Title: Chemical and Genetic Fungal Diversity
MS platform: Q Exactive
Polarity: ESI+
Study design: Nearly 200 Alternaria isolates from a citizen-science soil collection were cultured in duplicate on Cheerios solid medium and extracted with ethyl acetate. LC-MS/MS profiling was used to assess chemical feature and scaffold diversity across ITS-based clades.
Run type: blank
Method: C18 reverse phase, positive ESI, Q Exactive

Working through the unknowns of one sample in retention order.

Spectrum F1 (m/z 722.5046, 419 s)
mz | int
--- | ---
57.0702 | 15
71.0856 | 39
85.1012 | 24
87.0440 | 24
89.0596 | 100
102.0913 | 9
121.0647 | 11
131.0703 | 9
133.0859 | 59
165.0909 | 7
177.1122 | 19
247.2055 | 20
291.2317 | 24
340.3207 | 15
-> [M+NH4]+ of C37H68O12; a weak lead is CCCCCCCCCc1ccc(OCCOCCOCCOCCOCCOCCOCCOCCOCCOCCOCCO)cc1 or something close to it. Class: Phenol ethers. Confidence 0.52.
Peak assignments: 57.0702 = C4H9+; 71.0856 = C5H11+; 85.1012 = C6H13+; 87.0440 = C4H7O2+; 89.0596 = C4H9O2+; 121.0647 = C8H9O+; 131.0703 = C6H11O3+; 133.0859 = C6H13O3+; 165.0909 = C10H13O2+; 177.1122 = C8H17O4+; 247.2055 = C17H27O+; 291.2317 = C19H31O2+; 340.3207 = C21H42NO2+
Chance of each structure for C37H68O12 [M+NH4]+: CCCCCCCCCc1ccc(OCCOCCOCCOCCOCCOCCOCCOCCOCCOCCOCCO)cc1: 37%; CCCCCCC(C)(C)c1ccc(OCCOCCOCCOCCOCCOCCOCCOCCOCCOCCOCCO)cc1: 11%; CCC(C)CCC(CC)c1ccc(OCCOCCOCCOCCOCCOCCOCCOCCOCCOCCOCCO)cc1: 6%; other: 46%

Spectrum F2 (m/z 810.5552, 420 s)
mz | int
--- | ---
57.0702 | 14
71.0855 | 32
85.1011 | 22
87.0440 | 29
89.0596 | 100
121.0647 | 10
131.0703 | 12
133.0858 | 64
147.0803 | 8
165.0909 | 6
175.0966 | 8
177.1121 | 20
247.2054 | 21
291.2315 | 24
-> [M+NH4]+ of C41H76O14; a weak lead is CCCCCCCCCc1ccc(OCCOCCOCCOCCOCCOCCOCCOCCOCCOCCOCCOCCOCCO)cc1 or something close to it. Confidence 0.52.
Peak assignments: 57.0702 = C4H9+; 71.0855 = C5H11+; 85.1011 = C6H13+; 87.0440 = C4H7O2+; 89.0596 = C4H9O2+; 121.0647 = C8H9O+; 131.0703 = C6H11O3+; 133.0858 = C6H13O3+; 147.0803 = C10H11O+; 165.0909 = C10H13O2+; 175.0966 = C8H15O4+; 177.1121 = C8H17O4+; 247.2054 = C17H27O+; 291.2315 = C19H31O2+
Chance of each structure for C41H76O14 [M+NH4]+: CCCCCCCCCc1ccc(OCCOCCOCCOCCOCCOCCOCCOCCOCCOCCOCCOCCOCCO)cc1: 23%; CCCCCCC(C)(C)c1ccc(OCCOCCOCCOCCOCCOCCOCCOCCOCCOCCOCCOCCOCCO)cc1: 5%; CCC(C)CCC(CC)c1ccc(OCCOCCOCCOCCOCCOCCOCCOCCOCCOCCOCCOCCOCCO)cc1: 5%; CCCCCC(C)(CC)c1ccc(OCCOCCOCCOCCOCCOCCOCCOCCOCCOCCOCCOCCOCCO)cc1: 3%; other: 64%

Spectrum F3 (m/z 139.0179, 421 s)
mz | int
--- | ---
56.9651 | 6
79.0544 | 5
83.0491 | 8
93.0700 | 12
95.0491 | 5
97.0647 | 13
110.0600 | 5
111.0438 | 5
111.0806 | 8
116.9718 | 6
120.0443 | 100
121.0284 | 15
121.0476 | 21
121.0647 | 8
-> No formula scored well. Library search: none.

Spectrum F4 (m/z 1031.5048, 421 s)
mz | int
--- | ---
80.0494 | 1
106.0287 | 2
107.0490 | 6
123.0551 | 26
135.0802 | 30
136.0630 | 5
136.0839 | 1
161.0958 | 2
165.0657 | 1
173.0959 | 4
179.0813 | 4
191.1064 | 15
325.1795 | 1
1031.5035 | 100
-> By mass alone: 135.0802 C9H11O+, 123.0551 C6H7N2O+, 107.0490 C7H7O+. No formula scored well. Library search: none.

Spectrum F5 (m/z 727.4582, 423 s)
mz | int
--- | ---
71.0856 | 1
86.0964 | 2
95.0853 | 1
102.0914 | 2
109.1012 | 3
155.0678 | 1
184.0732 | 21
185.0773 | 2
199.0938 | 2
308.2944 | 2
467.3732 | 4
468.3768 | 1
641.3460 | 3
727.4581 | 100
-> By mass alone: 109.1012 C8H13+, 102.0914 C5H12NO+, 95.0853 C7H11+, 86.0964 C5H12N+, 71.0856 C5H11+. No formula scored well. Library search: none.

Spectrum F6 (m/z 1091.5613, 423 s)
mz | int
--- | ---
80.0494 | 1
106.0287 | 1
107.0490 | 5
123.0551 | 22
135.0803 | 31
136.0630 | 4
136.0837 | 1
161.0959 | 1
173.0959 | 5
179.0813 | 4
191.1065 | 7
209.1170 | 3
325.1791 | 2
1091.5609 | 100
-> By mass alone: 135.0803 C9H11O+, 123.0551 C6H7N2O+, 107.0490 C7H7O+. No formula scored well. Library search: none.

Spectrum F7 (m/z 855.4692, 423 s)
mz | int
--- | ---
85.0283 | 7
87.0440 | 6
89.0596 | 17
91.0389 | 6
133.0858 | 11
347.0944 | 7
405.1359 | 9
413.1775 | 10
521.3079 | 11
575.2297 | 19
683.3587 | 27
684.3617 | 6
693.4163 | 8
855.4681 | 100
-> Ion formula probably C42H72NaO16+. This scan alone may not settle the call. Confidence 0.79.
Peak assignments: 85.0283 = C4H5O2+; 87.0440 = C4H7O2+; 89.0596 = C4H9O2+; 91.0389 = C3H7O3+; 133.0858 = C6H13O3+; 347.0944 = C12H20NaO10+; 405.1359 = C15H26NaO11+; 413.1775 = C18H30NaO9+; 521.3079 = C27H46NaO8+; 575.2297 = C24H40NaO14+; 683.3587 = C33H56NaO13+; 693.4163 = C36H62NaO11+; 855.4681 = precursor

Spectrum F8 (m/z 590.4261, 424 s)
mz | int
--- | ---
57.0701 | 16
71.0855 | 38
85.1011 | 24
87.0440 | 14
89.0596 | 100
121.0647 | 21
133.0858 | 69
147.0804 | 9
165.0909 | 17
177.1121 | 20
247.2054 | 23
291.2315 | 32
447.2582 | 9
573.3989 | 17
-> [M+NH4]+ of C31H56O9; a weak lead is CCCCCCCCCc1ccc(OCCOCCOCCOCCOCCOCCOCCOCCO)cc1 or something close to it. Class: Phenol ethers. Confidence 0.52.
Peak assignments: 57.0701 = C4H9+; 71.0855 = C5H11+; 85.1011 = C6H13+; 87.0440 = C4H7O2+; 121.0647 = C8H9O+; 147.0804 = C10H11O+; 165.0909 = C10H13O2+; 247.2054 = C17H27O+; 291.2315 = C19H31O2+; 447.2582 = C22H39O9+; 573.3989 = C31H57O9+
Chance of each structure for C31H56O9 [M+NH4]+: CCCCCCCCCc1ccc(OCCOCCOCCOCCOCCOCCOCCOCCO)cc1: 30%; CCCCCCC(C)(C)c1ccc(OCCOCCOCCOCCOCCOCCOCCOCCO)cc1: 20%; other: 50%
